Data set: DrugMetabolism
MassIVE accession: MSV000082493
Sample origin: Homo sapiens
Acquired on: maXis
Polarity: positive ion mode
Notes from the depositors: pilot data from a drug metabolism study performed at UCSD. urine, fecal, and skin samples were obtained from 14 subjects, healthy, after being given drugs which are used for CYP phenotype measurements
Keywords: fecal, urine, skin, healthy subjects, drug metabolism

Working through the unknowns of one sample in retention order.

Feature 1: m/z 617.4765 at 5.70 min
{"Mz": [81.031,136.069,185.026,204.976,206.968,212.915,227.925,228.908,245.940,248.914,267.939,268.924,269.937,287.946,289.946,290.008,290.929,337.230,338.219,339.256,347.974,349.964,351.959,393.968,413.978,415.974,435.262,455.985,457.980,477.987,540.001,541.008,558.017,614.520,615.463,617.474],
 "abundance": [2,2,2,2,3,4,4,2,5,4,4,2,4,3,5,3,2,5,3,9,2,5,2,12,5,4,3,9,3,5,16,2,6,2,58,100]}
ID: Best ion formula, uncertain: C36H66NaO6+. This scan alone may not settle the call.

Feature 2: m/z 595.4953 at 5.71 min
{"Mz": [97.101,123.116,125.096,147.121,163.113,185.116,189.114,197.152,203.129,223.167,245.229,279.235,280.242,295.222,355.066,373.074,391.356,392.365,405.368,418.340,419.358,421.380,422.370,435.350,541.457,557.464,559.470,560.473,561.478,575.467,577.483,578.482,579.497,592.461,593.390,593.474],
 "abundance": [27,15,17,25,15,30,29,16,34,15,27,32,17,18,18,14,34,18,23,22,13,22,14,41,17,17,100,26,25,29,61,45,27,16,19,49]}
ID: Best ion formula, uncertain: C36H67O6+.

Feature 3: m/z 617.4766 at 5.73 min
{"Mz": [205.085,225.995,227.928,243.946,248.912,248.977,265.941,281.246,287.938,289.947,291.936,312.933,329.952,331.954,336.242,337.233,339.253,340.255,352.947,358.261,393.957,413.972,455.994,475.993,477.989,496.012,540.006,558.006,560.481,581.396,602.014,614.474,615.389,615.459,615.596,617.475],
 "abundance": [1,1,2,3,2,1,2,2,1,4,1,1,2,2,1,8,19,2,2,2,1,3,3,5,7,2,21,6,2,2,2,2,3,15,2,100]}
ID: Best ion formula, uncertain: C36H66NaO6+. This scan alone may not settle the call.

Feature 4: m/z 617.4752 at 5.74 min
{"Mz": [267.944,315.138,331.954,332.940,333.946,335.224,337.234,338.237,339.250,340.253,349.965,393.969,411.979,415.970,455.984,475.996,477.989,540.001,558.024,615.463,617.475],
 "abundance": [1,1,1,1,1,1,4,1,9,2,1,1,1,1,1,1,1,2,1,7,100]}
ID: Best ion formula, uncertain: C36H66NaO6+. This scan alone may not settle the call.

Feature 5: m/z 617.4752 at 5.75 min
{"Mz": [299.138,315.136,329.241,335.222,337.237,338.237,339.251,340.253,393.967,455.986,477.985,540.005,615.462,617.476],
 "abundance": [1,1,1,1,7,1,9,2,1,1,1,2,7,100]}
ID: Likely formula C36H66O6 ([M+Na]+, ion C36H66NaO6+).
Peak formulas, by exact mass: m/z 329.241 C20H34NaO2+; m/z 335.222 C20H31O4+; m/z 617.476 C36H66NaO6+ precursor

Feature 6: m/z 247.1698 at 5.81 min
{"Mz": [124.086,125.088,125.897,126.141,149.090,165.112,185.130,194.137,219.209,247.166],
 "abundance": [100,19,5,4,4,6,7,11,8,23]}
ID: Best ion formula, uncertain: C16H23O2+. This scan alone may not settle the call.
Peak formulas, by exact mass: m/z 185.130 C14H17+ (C2H6O2 lost); m/z 247.166 C16H23O2+ precursor

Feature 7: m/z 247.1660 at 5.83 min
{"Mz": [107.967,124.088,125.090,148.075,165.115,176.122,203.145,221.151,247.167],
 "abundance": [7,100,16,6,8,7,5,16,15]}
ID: Best ion formula, uncertain: C12H19N6+.
Peak formulas, by exact mass: m/z 124.088 C6H10N3+; m/z 221.151 C10H17N6+ (C2H2 lost); m/z 247.167 C12H19N6+ precursor

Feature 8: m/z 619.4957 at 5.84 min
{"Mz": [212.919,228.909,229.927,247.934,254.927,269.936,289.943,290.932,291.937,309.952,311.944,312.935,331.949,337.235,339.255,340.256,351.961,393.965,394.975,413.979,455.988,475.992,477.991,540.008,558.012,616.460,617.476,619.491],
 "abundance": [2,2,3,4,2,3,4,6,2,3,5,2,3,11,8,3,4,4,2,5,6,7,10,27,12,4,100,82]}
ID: Best ion formula, uncertain: C38H67O6+. This scan alone may not settle the call.

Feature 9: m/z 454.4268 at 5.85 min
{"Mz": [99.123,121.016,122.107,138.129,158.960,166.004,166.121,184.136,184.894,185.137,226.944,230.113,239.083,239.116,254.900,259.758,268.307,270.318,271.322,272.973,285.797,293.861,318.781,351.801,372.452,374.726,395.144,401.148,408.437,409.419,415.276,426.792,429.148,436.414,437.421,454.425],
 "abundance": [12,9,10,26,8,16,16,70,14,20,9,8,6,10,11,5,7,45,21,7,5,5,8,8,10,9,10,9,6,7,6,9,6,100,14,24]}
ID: The ion is C28H56NO3+. This scan alone may not settle the call.

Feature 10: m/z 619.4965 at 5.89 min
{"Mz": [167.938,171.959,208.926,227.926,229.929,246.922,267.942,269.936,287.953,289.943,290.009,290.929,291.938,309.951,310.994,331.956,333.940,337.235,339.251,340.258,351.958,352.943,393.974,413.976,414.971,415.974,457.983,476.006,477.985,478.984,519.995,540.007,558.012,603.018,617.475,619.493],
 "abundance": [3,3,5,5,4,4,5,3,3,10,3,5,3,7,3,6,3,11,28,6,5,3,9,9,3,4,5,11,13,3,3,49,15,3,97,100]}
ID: Best ion formula, uncertain: C38H67O6+. This scan alone may not settle the call.

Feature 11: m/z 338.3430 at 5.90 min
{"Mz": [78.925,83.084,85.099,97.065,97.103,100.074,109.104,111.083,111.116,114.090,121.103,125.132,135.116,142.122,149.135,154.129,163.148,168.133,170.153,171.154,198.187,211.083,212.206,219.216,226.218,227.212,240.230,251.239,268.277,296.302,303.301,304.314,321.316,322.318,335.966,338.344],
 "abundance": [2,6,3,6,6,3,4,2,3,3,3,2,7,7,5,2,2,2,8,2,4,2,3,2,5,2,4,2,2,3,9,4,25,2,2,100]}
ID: Likely the lipid FA 22:1 amide (C22H43NO, [M+H]+).
Peak formulas, by exact mass: m/z 83.084 C6H11+; m/z 85.099 C6H13+; m/z 97.065 C6H9O+; m/z 100.074 C5H10NO+; m/z 111.116 C8H15+; m/z 114.090 C6H12NO+; m/z 125.132 C9H17+; m/z 135.116 C10H15+; m/z 142.122 C8H16NO+; m/z 163.148 C12H19+; m/z 170.153 C10H20NO+; m/z 240.230 C15H30NO+ (C7H14 lost); m/z 303.301 C22H39+ (H2O + NH3 lost); m/z 321.316 C22H41O+ (NH3 lost); m/z 338.344 C22H44NO+ precursor

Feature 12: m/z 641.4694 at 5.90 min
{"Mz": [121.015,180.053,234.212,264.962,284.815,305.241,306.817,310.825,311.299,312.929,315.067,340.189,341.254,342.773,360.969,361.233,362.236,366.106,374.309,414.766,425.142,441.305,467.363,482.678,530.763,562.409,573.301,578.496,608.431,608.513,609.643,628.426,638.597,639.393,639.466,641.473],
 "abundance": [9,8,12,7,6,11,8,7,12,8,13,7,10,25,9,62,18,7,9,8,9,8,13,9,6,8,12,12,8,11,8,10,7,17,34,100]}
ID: Best ion formula, uncertain: C40H65O6+. This scan alone may not settle the call.

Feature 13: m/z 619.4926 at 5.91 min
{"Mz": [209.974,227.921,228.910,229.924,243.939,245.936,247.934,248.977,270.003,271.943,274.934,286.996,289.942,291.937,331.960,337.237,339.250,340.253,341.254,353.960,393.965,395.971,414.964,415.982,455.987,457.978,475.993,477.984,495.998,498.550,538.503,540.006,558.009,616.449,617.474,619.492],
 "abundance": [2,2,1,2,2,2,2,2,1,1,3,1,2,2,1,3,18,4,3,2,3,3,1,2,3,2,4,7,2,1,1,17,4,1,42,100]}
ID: Best ion formula, uncertain: C38H67O6+. This scan alone may not settle the call.

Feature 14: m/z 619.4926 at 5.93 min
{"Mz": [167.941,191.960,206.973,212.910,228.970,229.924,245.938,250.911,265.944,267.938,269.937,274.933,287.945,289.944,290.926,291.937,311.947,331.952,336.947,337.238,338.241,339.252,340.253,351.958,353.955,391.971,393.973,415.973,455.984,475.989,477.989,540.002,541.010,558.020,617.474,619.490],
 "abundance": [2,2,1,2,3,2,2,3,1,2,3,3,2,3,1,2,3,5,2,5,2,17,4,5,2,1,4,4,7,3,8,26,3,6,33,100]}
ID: Best ion formula, uncertain: C38H67O6+. This scan alone may not settle the call.

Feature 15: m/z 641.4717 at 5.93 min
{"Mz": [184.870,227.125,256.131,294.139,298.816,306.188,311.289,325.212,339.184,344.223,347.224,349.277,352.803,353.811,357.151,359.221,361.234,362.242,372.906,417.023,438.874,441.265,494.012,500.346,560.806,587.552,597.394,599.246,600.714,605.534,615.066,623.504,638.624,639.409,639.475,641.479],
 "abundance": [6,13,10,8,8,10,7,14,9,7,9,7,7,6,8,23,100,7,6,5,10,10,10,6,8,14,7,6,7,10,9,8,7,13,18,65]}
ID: Best ion formula, uncertain: C40H65O6+. This scan alone may not settle the call.
Peak formulas, by exact mass: m/z 227.125 C12H19O4+; m/z 325.212 C22H29O2+; m/z 347.224 C21H31O4+; m/z 359.221 C22H31O4+; m/z 361.234 C22H33O4+; m/z 441.265 C27H37O5+; m/z 641.479 C40H65O6+ precursor

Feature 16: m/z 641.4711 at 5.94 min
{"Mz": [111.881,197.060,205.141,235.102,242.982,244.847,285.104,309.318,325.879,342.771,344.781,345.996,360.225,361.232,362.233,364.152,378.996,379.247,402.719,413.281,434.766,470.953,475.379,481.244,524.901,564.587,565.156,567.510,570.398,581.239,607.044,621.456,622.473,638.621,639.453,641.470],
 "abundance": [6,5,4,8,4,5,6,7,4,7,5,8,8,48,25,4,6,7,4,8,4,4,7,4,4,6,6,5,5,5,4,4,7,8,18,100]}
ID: Best ion formula, uncertain: C40H65O6+. This scan alone may not settle the call.
